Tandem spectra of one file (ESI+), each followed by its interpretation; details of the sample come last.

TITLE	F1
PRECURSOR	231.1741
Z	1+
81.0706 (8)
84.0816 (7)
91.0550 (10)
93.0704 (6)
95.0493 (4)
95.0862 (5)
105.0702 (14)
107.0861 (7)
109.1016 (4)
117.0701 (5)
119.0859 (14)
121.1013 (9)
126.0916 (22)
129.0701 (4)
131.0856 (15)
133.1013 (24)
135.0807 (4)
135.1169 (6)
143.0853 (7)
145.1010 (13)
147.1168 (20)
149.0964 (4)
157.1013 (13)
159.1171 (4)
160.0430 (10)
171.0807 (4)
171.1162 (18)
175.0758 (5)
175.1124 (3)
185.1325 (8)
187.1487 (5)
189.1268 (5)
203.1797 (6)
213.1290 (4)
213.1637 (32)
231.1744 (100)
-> Losses from the precursor: H2O to 213.1637, CO to 203.1797, C3H6 to 189.1268, C2H6O to 185.1325. By mass alone: 159.1171 C12H15+, 157.1013 C12H13+, 147.1168 C11H15+, 145.1010 C11H13+, 143.0853 C11H11+, 135.1169 C10H15+, 133.1013 C10H13+, 131.0856 C10H11+, 129.0701 C10H9+, 121.1013 C9H13+, 119.0859 C9H11+, 117.0701 C9H9+, 109.1016 C8H13+, 107.0861 C8H11+, 105.0702 C8H9+, 95.0862 C7H11+, 93.0704 C7H9+, 91.0550 C7H7+, 81.0706 C6H9+. Commonly read as 91.0550 (benzyl or tropylium), though other structures fit. Observed at 10.9 min.

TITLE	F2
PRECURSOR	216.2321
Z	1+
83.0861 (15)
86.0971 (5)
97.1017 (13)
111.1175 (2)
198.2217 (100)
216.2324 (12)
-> Tentatively the lipid SPB 13:0;O (C13H29NO, [M+H]+). Observed at 9.1 min.
Fragment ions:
  m/z 83.0861 C6H11+ loss of C7H19NO
  m/z 86.0971 C5H12N+ loss of C8H18O
  m/z 97.1017 C7H13+ loss of C6H17NO
  m/z 198.2217 C13H28N+ loss of H2O
  m/z 216.2324 C13H30NO+ (precursor)

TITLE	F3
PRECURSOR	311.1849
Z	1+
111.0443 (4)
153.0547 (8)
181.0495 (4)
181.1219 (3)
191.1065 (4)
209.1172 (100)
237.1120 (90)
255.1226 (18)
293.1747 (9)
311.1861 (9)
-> Best ion formula, uncertain: C17H27O5+. Observed at 11.0 min.
Fragment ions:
  m/z 153.0547 C8H9O3+ loss of C9H18O2
  m/z 181.0495 C9H9O4+ loss of C8H18O
  m/z 209.1172 C12H17O3+ loss of C5H10O2
  m/z 237.1120 C13H17O4+ loss of C4H10O
  m/z 255.1226 C13H19O5+ loss of C4H8
  m/z 293.1747 C17H25O4+ loss of H2O
  m/z 311.1861 C17H27O5+ (precursor)

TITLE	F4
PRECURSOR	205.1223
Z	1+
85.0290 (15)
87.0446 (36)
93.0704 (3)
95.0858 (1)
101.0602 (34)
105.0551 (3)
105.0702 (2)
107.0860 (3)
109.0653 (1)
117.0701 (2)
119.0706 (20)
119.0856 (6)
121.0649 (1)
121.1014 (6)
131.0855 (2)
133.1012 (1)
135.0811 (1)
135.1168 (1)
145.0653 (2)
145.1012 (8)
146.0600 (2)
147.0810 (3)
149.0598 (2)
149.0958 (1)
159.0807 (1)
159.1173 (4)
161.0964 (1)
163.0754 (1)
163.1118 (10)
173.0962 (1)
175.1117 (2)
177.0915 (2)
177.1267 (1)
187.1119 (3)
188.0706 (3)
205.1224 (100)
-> Best ion formula, uncertain: C13H17O2+. The call may need more than this one scan. Observed at 9.5 min.
Fragment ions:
  m/z 85.0290 C4H5O2+ loss of C9H12
  m/z 87.0446 C4H7O2+ loss of C9H10
  m/z 93.0704 C7H9+ loss of C6H8O2
  m/z 101.0602 C5H9O2+ loss of C8H8
  m/z 105.0702 C8H9+ loss of C5H8O2
  m/z 107.0860 C8H11+ loss of C5H6O2
  m/z 109.0653 C7H9O+ loss of C6H8O
  m/z 117.0701 C9H9+ loss of C4H8O2
  m/z 119.0856 C9H11+ loss of C4H6O2
  m/z 121.1014 C9H13+ loss of C4H4O2
  m/z 131.0855 C10H11+ loss of C3H6O2
  m/z 145.0653 C10H9O+ loss of C3H8O
  m/z 145.1012 C11H13+ loss of C2H4O2
  m/z 147.0810 C10H11O+ loss of C3H6O
  m/z 149.0598 C9H9O2+ loss of C4H8
  m/z 159.1173 C12H15+ loss of CH2O2
  m/z 161.0964 C11H13O+ loss of C2H4O
  m/z 163.1118 C11H15O+ loss of C2H2O
  m/z 175.1117 C12H15O+ loss of CH2O
  m/z 177.0915 C11H13O2+ loss of C2H4
  m/z 187.1119 C13H15O+ loss of H2O
  m/z 205.1224 C13H17O2+ (precursor)

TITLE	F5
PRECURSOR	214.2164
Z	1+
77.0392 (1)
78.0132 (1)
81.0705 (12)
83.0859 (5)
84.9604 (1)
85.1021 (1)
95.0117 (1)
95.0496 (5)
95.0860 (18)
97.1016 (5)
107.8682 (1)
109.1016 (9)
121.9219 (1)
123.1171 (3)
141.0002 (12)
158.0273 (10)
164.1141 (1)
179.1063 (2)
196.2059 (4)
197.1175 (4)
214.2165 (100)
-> Likely formula C13H27NO ([M+H]+, ion C13H28NO+). Observed at 9.3 min.
Fragment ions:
  m/z 81.0705 C6H9+ loss of C7H19NO
  m/z 83.0859 C6H11+ loss of C7H17NO
  m/z 85.1021 C6H13+ loss of C7H15NO
  m/z 95.0860 C7H11+ loss of C6H17NO
  m/z 97.1016 C7H13+ loss of C6H15NO
  m/z 109.1016 C8H13+ loss of C5H15NO
  m/z 196.2059 C13H26N+ loss of H2O
  m/z 214.2165 C13H28NO+ (precursor)

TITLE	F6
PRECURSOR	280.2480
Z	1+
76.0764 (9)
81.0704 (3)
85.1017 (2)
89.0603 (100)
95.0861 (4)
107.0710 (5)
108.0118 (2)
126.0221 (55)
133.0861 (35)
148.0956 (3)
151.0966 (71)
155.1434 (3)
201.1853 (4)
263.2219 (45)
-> Tentatively 2-[2-(2-octoxyethoxy)ethoxy]ethanol, CCCCCCCCOCCOCCOCCO or a related isomer (C14H30O4, [M+NH4]+). Observed at 11.3 min.
Fragment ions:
  m/z 95.0861 C7H11+ loss of C7H23NO4
  m/z 107.0710 C4H11O3+ loss of C10H23NO
  m/z 151.0966 C6H15O4+ loss of C8H19N
  m/z 201.1853 C12H25O2+ loss of C2H9NO2
  m/z 263.2219 C14H31O4+ loss of NH3
Chance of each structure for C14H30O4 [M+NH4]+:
  43% 2-[2-(2-octoxyethoxy)ethoxy]ethanol, CCCCCCCCOCCOCCOCCO
  57% something else

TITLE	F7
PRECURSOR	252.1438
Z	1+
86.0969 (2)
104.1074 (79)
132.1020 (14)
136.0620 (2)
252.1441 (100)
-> Best ion formula, uncertain: C10H22NO6+. May be an in-source fragment. Observed at 10.9 min.
Fragment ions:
  m/z 104.1074 C5H14NO+ loss of C5H8O5
  m/z 132.1020 C6H14NO2+ loss of C4H8O4
  m/z 252.1441 C10H22NO6+ (precursor)

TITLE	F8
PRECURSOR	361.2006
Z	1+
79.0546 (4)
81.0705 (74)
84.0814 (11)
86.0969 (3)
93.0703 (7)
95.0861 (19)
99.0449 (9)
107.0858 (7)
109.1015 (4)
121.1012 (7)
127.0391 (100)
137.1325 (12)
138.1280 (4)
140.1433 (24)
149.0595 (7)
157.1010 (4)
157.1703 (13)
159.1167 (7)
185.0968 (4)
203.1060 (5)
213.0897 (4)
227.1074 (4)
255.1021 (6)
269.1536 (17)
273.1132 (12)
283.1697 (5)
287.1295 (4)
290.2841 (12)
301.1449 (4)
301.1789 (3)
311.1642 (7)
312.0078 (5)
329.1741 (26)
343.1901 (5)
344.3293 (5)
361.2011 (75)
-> By mass alone: 159.1167 C12H15+, 157.1703 C9H21N2+, 140.1433 C9H18N+, 137.1325 C10H17+, 121.1012 C9H13+, 107.0858 C8H11+, 99.0449 C5H7O2+, 95.0861 C7H11+, 93.0703 C7H9+, 84.0814 C5H10N+, 81.0705 C6H9+. Observed at 10.5 min.

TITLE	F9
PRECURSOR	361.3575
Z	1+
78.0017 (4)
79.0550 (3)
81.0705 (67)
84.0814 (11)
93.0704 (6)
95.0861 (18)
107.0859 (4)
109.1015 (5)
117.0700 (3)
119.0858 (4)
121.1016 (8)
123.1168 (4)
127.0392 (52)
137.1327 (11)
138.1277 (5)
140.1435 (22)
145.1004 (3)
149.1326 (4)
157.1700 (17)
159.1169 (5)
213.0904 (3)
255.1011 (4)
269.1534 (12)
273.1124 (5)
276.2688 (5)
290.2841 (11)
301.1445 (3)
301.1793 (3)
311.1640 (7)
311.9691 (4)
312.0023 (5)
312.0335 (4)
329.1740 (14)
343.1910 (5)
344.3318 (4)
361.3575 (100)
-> Likely formula C24H44N2 ([M+H]+, ion C24H45N2+). Observed at 10.5 min.
Fragment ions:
  m/z 79.0550 C6H7+
  m/z 81.0705 C6H9+
  m/z 84.0814 C5H10N+
  m/z 93.0704 C7H9+
  m/z 95.0861 C7H11+
  m/z 107.0859 C8H11+
  m/z 109.1015 C8H13+
  m/z 117.0700 C9H9+
  m/z 119.0858 C9H11+
  m/z 121.1016 C9H13+
  m/z 123.1168 C9H15+
  m/z 137.1327 C10H17+
  m/z 138.1277 C9H16N+
  m/z 140.1435 C9H18N+
  m/z 149.1326 C11H17+
  m/z 157.1700 C9H21N2+
  m/z 159.1169 C12H15+
  m/z 276.2688 C19H34N+ loss of C5H11N
  m/z 290.2841 C20H36N+ loss of C4H9N
  m/z 344.3318 C24H42N+ loss of NH3
  m/z 361.3575 C24H45N2+ (precursor)

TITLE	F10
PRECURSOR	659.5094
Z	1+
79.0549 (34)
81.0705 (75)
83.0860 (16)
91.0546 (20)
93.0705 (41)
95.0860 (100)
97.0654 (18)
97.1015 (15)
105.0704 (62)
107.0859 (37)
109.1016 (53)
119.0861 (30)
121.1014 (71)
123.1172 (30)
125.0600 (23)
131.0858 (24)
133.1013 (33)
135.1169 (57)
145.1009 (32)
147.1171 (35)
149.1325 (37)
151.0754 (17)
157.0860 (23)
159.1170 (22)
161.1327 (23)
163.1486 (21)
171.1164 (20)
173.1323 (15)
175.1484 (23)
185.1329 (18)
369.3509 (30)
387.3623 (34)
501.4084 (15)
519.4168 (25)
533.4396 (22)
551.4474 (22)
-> By mass alone: 163.1486 C12H19+, 161.1327 C12H17+, 159.1170 C12H15+, 149.1325 C11H17+, 147.1171 C11H15+, 135.1169 C10H15+, 133.1013 C10H13+, 131.0858 C10H11+, 125.0600 C7H9O2+, 123.1172 C9H15+, 121.1014 C9H13+, 119.0861 C9H11+, 109.1016 C8H13+, 107.0859 C8H11+, 105.0704 C8H9+, 97.1015 C7H13+, 97.0654 C6H9O+, 95.0860 C7H11+, 93.0705 C7H9+, 91.0546 C7H7+, 83.0860 C6H11+, 81.0705 C6H9+, 79.0549 C6H7+. Commonly read as 91.0546 (benzyl or tropylium), though other structures fit. Ranked ion formulas (unconfirmed): C36H72N2O6P+ (91% of fragment height). Observed at 11.3 min.

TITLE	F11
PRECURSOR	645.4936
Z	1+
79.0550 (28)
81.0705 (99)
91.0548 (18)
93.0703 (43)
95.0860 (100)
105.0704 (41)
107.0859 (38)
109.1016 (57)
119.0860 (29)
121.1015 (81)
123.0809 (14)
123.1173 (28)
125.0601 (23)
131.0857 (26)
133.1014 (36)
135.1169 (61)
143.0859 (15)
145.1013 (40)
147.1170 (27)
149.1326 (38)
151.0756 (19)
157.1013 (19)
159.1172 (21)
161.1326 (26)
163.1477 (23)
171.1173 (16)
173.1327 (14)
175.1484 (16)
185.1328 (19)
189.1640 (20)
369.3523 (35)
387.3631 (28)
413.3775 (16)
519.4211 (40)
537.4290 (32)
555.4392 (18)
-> Best ion formula, uncertain: C36H69O9+. Another ion of the same compound would help confirm this. Observed at 10.5 min.
Fragment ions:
  m/z 79.0550 C6H7+
  m/z 81.0705 C6H9+
  m/z 91.0548 C7H7+
  m/z 93.0703 C7H9+
  m/z 95.0860 C7H11+
  m/z 105.0704 C8H9+
  m/z 107.0859 C8H11+
  m/z 109.1016 C8H13+
  m/z 119.0860 C9H11+
  m/z 121.1015 C9H13+
  m/z 123.0809 C8H11O+
  m/z 123.1173 C9H15+
  m/z 125.0601 C7H9O2+
  m/z 131.0857 C10H11+
  m/z 133.1014 C10H13+
  m/z 135.1169 C10H15+
  m/z 143.0859 C11H11+
  m/z 145.1013 C11H13+
  m/z 147.1170 C11H15+
  m/z 149.1326 C11H17+
  m/z 151.0756 C9H11O2+
  m/z 157.1013 C12H13+
  m/z 159.1172 C12H15+
  m/z 161.1326 C12H17+
  m/z 171.1173 C13H15+
  m/z 173.1327 C13H17+
  m/z 175.1484 C13H19+
  m/z 185.1328 C14H17+
  m/z 189.1640 C14H21+

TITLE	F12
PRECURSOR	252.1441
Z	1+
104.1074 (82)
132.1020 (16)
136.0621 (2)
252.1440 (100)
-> Likely formula C10H22NO6 ([M]+, ion C10H22NO6+). Observed at 9.8 min.
Fragment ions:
  m/z 104.1074 C5H14NO+ loss of C5H8O5
  m/z 132.1020 C6H14NO2+ loss of C4H8O4
  m/z 252.1440 C10H22NO6+ (precursor)
Chance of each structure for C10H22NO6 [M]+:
  20% C[N+](C)(C)CCOC(=O)C(O)C(O)C(O)CO (in silico)
  80% something else

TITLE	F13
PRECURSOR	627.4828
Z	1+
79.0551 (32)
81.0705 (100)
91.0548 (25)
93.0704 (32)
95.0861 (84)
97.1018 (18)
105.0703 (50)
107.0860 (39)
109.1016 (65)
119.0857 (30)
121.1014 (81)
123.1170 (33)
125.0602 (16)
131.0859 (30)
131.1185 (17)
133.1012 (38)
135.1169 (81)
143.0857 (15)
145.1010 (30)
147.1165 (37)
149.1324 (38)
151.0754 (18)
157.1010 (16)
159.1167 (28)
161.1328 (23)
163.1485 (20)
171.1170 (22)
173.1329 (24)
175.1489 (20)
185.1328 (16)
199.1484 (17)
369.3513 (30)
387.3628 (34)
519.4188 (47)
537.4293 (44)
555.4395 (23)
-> Likely formula C36H66O8 ([M+H]+, ion C36H67O8+). Observed at 10.5 min.
Fragment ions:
  m/z 79.0551 C6H7+
  m/z 81.0705 C6H9+
  m/z 91.0548 C7H7+
  m/z 93.0704 C7H9+
  m/z 95.0861 C7H11+
  m/z 97.1018 C7H13+
  m/z 105.0703 C8H9+
  m/z 107.0860 C8H11+
  m/z 109.1016 C8H13+
  m/z 119.0857 C9H11+
  m/z 121.1014 C9H13+
  m/z 123.1170 C9H15+
  m/z 125.0602 C7H9O2+
  m/z 131.0859 C10H11+
  m/z 133.1012 C10H13+
  m/z 135.1169 C10H15+
  m/z 143.0857 C11H11+
  m/z 145.1010 C11H13+
  m/z 147.1165 C11H15+
  m/z 149.1324 C11H17+
  m/z 151.0754 C9H11O2+
  m/z 157.1010 C12H13+
  m/z 159.1167 C12H15+
  m/z 161.1328 C12H17+
  m/z 163.1485 C12H19+
  m/z 171.1170 C13H15+
  m/z 173.1329 C13H17+
  m/z 175.1489 C13H19+
  m/z 185.1328 C14H17+
  m/z 199.1484 C15H19+
  m/z 387.3628 C27H47O+

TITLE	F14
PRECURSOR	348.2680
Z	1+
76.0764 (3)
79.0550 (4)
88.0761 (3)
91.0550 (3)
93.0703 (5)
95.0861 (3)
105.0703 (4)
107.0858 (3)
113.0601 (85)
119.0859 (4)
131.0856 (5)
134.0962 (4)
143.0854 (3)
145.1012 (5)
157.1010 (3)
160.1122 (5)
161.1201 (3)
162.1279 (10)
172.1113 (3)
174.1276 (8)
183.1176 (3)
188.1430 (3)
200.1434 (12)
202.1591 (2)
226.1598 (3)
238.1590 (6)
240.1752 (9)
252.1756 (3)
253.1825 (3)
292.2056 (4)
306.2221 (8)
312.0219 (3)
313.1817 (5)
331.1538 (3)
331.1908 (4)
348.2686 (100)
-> By mass alone: 174.1276 C12H16N+, 162.1279 C11H16N+, 160.1122 C11H14N+, 145.1012 C11H13+, 131.0856 C10H11+, 113.0601 C6H9O2+, 105.0703 C8H9+, 93.0703 C7H9+. Observed at 9.9 min.

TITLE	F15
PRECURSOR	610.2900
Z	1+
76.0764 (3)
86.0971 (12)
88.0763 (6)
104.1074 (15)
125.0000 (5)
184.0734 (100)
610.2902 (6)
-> By mass alone: 104.1074 C5H14NO+, 88.0763 C4H10NO+, 86.0971 C5H12N+. Commonly read as 104.1074 (choline), though other structures fit. Observed at 9.6 min.

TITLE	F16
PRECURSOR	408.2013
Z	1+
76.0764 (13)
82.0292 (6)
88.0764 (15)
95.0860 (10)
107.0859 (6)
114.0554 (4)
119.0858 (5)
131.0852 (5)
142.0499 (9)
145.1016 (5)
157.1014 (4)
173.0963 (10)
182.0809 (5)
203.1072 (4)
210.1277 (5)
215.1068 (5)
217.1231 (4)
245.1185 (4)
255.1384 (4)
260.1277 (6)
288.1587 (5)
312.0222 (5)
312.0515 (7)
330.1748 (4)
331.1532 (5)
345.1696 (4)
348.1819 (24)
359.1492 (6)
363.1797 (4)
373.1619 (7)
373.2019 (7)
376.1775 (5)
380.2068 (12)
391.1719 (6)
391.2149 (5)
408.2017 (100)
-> Best ion formula, uncertain: C21H30NO7+. Observed at 9.9 min.
Fragment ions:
  m/z 76.0764 C3H10NO+
  m/z 82.0292 C4H4NO+
  m/z 88.0764 C4H10NO+
  m/z 95.0860 C7H11+
  m/z 107.0859 C8H11+
  m/z 114.0554 C5H8NO2+
  m/z 119.0858 C9H11+
  m/z 131.0852 C10H11+
  m/z 142.0499 C6H8NO3+
  m/z 145.1016 C11H13+
  m/z 157.1014 C12H13+
  m/z 173.0963 C12H13O+
  m/z 182.0809 C9H12NO3+
  m/z 203.1072 C13H15O2+
  m/z 210.1277 C15H16N+ loss of C6H14O7
  m/z 215.1068 C14H15O2+ loss of C7H15NO5
  m/z 217.1231 C14H17O2+ loss of C7H13NO5
  m/z 245.1185 C15H17O3+ loss of C6H13NO4
  m/z 255.1384 C17H19O2+ loss of C4H11NO5
  m/z 345.1696 C20H25O5+ loss of CH5NO2
  m/z 348.1819 C19H26NO5+ loss of C2H4O2
  m/z 359.1492 C20H23O6+ loss of CH7NO
  m/z 376.1775 C20H26NO6+ loss of CH4O
  m/z 380.2068 C20H30NO6+ loss of CO
  m/z 408.2017 C21H30NO7+ (precursor)

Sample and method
Source given for the study: environmental samples
Mass spectrometer: Q Exactive
Preparation in this study: Solid-phase extracted (PPL) seawater DOM; native spray infusion with or without metal mix (Fe) addition; Q Exactive.
Sample: method: native electrospray, Q Exactive; setting: California Current Ecosystem surface seawater; material: surface seawater DOM (PPL extract); treatment: no metal added
Study: CCE 2017 Functional Metabolomics II (Native Spray - Metal Addition)
Tags: DOM, Native ESI, Functional Metabolomics
